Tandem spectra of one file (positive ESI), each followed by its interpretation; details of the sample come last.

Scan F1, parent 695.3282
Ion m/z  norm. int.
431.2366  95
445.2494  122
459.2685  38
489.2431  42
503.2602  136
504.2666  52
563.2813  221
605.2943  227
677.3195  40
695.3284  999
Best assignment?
Mass differences fit H2O to 677.3195. Formula candidates: C36H47N4O10+ (score 0.15, explains 80%). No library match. Observed at 8.0 min.

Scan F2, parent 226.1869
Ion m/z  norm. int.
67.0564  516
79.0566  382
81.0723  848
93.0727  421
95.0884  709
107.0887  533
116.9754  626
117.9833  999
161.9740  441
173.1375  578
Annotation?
No confident formula. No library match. Observed at 8.9 min.

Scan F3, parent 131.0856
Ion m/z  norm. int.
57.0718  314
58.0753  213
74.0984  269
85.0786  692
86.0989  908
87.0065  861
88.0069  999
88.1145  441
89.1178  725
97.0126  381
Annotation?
Tentative composition C10H11+. May be an in-source fragment. Much of the strong signal is not assigned to this ion. Observed at 9.1 min.

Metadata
Organism: Mus musculus
Mass spectrometer: Q Exactive
Study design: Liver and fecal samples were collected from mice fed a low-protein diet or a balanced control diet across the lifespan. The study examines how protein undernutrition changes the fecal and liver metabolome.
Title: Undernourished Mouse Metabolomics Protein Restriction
